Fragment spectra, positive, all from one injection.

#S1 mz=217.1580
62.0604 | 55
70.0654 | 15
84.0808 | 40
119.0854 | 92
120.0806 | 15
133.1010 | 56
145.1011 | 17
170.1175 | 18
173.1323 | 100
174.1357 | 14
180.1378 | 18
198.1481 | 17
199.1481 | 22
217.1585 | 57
Precursor loses H2O to 199.1481. Low-mass fragments fit 173.1323 C13H17+, 145.1011 C11H13+, 133.1010 C10H13+, 119.0854 C9H11+. Eluted at 2.2 min.

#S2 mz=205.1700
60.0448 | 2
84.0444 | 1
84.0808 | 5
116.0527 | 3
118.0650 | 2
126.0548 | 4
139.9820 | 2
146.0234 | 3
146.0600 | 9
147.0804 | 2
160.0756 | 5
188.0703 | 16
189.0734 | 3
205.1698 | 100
Low-mass fragments fit 118.0650 C8H8N+, 84.0808 C5H10N+. Possible markers: 84.0808 (lysine or pipecolate immonium). Eluted at 2.3 min.

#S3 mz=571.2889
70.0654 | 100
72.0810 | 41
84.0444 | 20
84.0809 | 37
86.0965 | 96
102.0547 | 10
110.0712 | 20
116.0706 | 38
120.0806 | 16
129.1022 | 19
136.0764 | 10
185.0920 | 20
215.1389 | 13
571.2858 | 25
Low-mass fragments fit 136.0764 C8H10NO+, 116.0706 C5H10NO2+, 102.0547 C4H8NO2+, 86.0965 C5H12N+, 84.0809 C5H10N+, 84.0444 C4H6NO+, 72.0810 C4H10N+, 70.0654 C4H8N+. Possible markers: 86.0965 (leucine or isoleucine immonium), 84.0809 (lysine or pipecolate immonium), 84.0444 (glutamate or glutamine fragment). Eluted at 2.3 min.

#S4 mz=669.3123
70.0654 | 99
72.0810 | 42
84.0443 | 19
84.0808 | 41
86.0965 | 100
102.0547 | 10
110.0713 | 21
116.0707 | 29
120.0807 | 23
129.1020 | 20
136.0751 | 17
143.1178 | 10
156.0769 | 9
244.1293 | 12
Low-mass fragments fit 116.0707 C5H10NO2+, 102.0547 C4H8NO2+, 86.0965 C5H12N+, 84.0808 C5H10N+, 84.0443 C4H6NO+, 72.0810 C4H10N+, 70.0654 C4H8N+. Possible markers: 86.0965 (leucine or isoleucine immonium), 84.0808 (lysine or pipecolate immonium), 84.0443 (glutamate or glutamine fragment). Eluted at 2.5 min.

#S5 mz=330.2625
70.0653 | 79 (C4H8N+)
72.0810 | 33 (C4H10N+)
84.0809 | 50 (C5H10N+)
86.0964 | 48 (C5H12N+)
116.0705 | 70 (C5H10NO2+)
120.0808 | 37
123.0438 | 69 (C7H7O2+)
149.0596 | 38 (C9H9O2+)
184.0424 | 53
271.0946 | 19
294.2430 | 19 (C18H32NO2+)
312.2519 | 17 (C18H34NO3+)
313.1061 | 53
330.2628 | 100 (C18H36NO4+ precursor)
Ion formula probably C18H36NO4+. Estimated probability 0.77. Eluted at 2.6 min.

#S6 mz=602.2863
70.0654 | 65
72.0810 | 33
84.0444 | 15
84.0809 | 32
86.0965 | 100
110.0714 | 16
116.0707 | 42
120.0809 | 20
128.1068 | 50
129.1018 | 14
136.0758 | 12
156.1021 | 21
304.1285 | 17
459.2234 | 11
Low-mass fragments fit 116.0707 C5H10NO2+, 86.0965 C5H12N+, 84.0809 C5H10N+, 84.0444 C4H6NO+, 72.0810 C4H10N+, 70.0654 C4H8N+. Possible markers: 86.0965 (leucine or isoleucine immonium), 84.0809 (lysine or pipecolate immonium), 70.0654 (proline immonium). Eluted at 2.9 min.

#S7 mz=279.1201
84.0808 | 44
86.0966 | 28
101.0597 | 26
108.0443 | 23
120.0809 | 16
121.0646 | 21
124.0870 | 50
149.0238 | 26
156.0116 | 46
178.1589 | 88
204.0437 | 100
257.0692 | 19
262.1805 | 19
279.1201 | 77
Low-mass fragments fit 86.0966 C5H12N+, 84.0808 C5H10N+. Possible markers: 86.0966 (leucine or isoleucine immonium), 84.0808 (lysine or pipecolate immonium). Eluted at 2.9 min.

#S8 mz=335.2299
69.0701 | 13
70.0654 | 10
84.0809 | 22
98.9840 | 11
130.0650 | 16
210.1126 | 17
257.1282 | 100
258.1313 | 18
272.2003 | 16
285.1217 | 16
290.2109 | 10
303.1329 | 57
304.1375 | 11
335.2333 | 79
Low-mass fragments fit 130.0650 C9H8N+, 84.0809 C5H10N+, 70.0654 C4H8N+, 69.0701 C5H9+. Possible markers: 130.0650 (indole methylene), 84.0809 (lysine or pipecolate immonium). Eluted at 3.0 min.

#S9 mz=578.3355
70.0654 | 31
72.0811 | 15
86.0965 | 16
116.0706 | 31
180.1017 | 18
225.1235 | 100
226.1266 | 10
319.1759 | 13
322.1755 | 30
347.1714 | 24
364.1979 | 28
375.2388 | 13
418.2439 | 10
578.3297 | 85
Low-mass fragments fit 116.0706 C5H10NO2+, 86.0965 C5H12N+, 72.0811 C4H10N+, 70.0654 C4H8N+. Possible markers: 86.0965 (leucine or isoleucine immonium), 70.0654 (proline immonium). Eluted at 3.1 min.

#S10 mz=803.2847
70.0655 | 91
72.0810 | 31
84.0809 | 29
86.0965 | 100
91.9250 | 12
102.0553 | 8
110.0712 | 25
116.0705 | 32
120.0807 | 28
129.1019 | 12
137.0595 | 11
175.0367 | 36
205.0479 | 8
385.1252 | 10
Low-mass fragments fit 116.0705 C5H10NO2+, 102.0553 C4H8NO2+, 86.0965 C5H12N+, 84.0809 C5H10N+, 72.0810 C4H10N+, 70.0655 C4H8N+. Possible markers: 86.0965 (leucine or isoleucine immonium), 84.0809 (lysine or pipecolate immonium), 70.0655 (proline immonium). Eluted at 3.3 min.

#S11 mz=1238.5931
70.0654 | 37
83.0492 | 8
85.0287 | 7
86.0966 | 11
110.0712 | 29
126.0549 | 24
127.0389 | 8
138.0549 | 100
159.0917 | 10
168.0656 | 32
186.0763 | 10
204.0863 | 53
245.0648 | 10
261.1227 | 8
Low-mass fragments fit 86.0966 C5H12N+, 85.0287 C4H5O2+, 70.0654 C4H8N+. Possible markers: 70.0654 (proline immonium). Eluted at 3.3 min.

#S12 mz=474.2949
70.0654 | 10 (C4H8N+)
81.0701 | 11 (C6H9+)
84.0809 | 12 (C5H10N+)
95.0855 | 14 (C7H11+)
107.0856 | 13 (C8H11+)
109.1012 | 15 (C8H13+)
119.0853 | 10 (C9H11+)
121.1010 | 9 (C9H13+)
133.1012 | 9 (C10H13+)
159.1166 | 12 (C12H15+)
161.1325 | 9 (C12H17+)
173.1321 | 14 (C13H17+)
429.2719 | 28 (C23H38N2NaO4+)
474.2932 | 100 (C24H41N3NaO5+ precursor)
C24H41N3NaO5+; most likely C24H41N3O5 as [M+Na]+. No structure assigned. Another ion of the same compound would help confirm this. Estimated probability 0.84. Eluted at 3.4 min.

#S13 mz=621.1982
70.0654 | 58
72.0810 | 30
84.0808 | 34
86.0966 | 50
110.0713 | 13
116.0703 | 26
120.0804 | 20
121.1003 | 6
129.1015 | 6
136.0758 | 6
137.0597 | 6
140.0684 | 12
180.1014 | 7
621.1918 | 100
Low-mass fragments fit 116.0703 C5H10NO2+, 86.0966 C5H12N+, 84.0808 C5H10N+, 72.0810 C4H10N+, 70.0654 C4H8N+. Possible markers: 86.0966 (leucine or isoleucine immonium), 84.0808 (lysine or pipecolate immonium), 70.0654 (proline immonium). Tentative formulas, best first: C21H37N2O19+ 0.17. Eluted at 3.4 min.

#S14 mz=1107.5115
70.0654 | 22 (C4H8N+)
72.0809 | 8 (C4H10N+)
86.0964 | 21 (C5H12N+)
130.0651 | 8 (C9H8N+)
136.0756 | 100 (C8H10NO+)
138.0549 | 15 (C7H8NO2+)
146.0602 | 14 (C9H8NO+)
159.0916 | 91 (C10H11N2+)
169.0761 | 56 (C11H9N2+)
170.0599 | 13 (C11H8NO+)
245.1286 | 8 (C14H17N2O2+)
273.1232 | 21 (C15H17N2O3+)
301.1541 | 17
318.1819 | 8
C56H71N10O14+; most likely C56H70N10O14 as [M+H]+. No structure assigned. Estimated probability 0.75. Eluted at 3.6 min.

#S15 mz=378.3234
67.0545 | 67 (C5H7+)
70.0653 | 73
72.0810 | 100
81.0700 | 98 (C6H9+)
84.0809 | 69
93.0697 | 77 (C7H9+)
95.0854 | 80 (C7H11+)
109.1012 | 36 (C8H13+)
171.0805 | 53
342.2406 | 32
343.2258 | 55
346.2372 | 30
359.2693 | 82
361.2365 | 76
Ion formula probably C20H44NO5+. This scan alone may not settle the call. Estimated probability 0.66. Eluted at 3.8 min.

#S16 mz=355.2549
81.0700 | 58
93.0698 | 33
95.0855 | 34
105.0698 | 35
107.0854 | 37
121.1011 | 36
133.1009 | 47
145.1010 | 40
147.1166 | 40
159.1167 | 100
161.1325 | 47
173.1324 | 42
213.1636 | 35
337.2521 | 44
Low-mass fragments fit 147.1166 C11H15+, 145.1010 C11H13+, 133.1009 C10H13+, 121.1011 C9H13+, 107.0854 C8H11+, 105.0698 C8H9+, 95.0855 C7H11+, 93.0698 C7H9+, 81.0700 C6H9+. Eluted at 4.0 min.

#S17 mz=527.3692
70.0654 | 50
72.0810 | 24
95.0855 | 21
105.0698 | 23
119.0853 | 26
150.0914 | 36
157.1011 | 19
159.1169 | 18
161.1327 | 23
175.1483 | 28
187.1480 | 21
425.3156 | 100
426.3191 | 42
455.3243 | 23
Tentative formulas, best first: C28H51N2O7+ 0.53. If right, neutral C28H50N2O7, [M+H]+. If C28H51N2O7+: peaks explained: 455.3243 C28H43N2O3+, 425.3156 C27H41N2O2+, 187.1480 C14H19+, 175.1483 C13H19+, 161.1327 C12H17+, 159.1169 C12H15+, 157.1011 C12H13+, 150.0914 C9H12NO+, 119.0853 C9H11+, 105.0698 C8H9+, 95.0855 C7H11+, 72.0810 C4H10N+, 70.0654 C4H8N+. Eluted at 4.1 min.

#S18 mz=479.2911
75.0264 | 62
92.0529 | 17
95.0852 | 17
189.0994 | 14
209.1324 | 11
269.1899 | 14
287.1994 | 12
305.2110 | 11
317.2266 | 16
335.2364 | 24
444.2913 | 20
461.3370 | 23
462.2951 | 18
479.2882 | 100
Low-mass fragments fit 95.0852 C7H11+. Eluted at 4.2 min.

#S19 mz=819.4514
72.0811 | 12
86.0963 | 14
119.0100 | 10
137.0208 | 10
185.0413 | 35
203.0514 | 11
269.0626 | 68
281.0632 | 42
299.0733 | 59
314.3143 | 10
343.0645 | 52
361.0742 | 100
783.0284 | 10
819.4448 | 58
Low-mass fragments fit 86.0963 C5H12N+, 72.0811 C4H10N+. Eluted at 4.4 min.

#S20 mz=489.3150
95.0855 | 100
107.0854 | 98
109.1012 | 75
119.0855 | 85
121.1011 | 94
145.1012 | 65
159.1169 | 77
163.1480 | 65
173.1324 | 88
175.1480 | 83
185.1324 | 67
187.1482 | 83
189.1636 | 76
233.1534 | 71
Low-mass fragments fit 173.1324 C13H17+, 163.1480 C12H19+, 159.1169 C12H15+, 145.1012 C11H13+, 121.1011 C9H13+, 119.0855 C9H11+, 109.1012 C8H13+, 107.0854 C8H11+, 95.0855 C7H11+. Tentative formulas, best first: C24H45N2O8+ 0.12. Eluted at 4.5 min.

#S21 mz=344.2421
81.0700 | 6 (C6H9+)
93.0698 | 5 (C7H9+)
95.0855 | 7 (C7H11+)
107.0702 | 6 (C4H11O3+)
119.0854 | 9 (C9H11+)
121.1010 | 8 (C9H13+)
135.1166 | 7 (C10H15+)
137.0595 | 21 (C8H9O2+)
147.0802 | 7 (C10H11O+)
163.1328 | 19 (C8H19O3+)
165.0909 | 100 (C10H13O2+)
166.0943 | 11
277.2153 | 13
295.2261 | 9
C18H34NO5+; most likely C18H30O5 as [M+NH4]+. No structure assigned. Estimated probability 0.88. Eluted at 4.7 min.

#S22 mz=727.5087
320.2243 | 4
335.2193 | 11
336.2209 | 6
337.2342 | 100 (C18H34NaO4+)
338.2352 | 19
338.2646 | 2
Ion formula probably C42H72NaO8+. Estimated probability 0.65. Eluted at 4.7 min.

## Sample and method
Sample origin: Mus musculus
MS platform: Q Exactive
Study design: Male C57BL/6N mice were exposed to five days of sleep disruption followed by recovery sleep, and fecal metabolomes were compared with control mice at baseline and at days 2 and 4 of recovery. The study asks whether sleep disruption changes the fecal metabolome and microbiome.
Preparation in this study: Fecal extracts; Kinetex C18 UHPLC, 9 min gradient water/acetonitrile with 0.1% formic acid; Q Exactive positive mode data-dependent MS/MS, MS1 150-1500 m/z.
Strain: C57BL/6N
Material: feces
Method: C18 UHPLC, Q Exactive, positive mode
Dataset: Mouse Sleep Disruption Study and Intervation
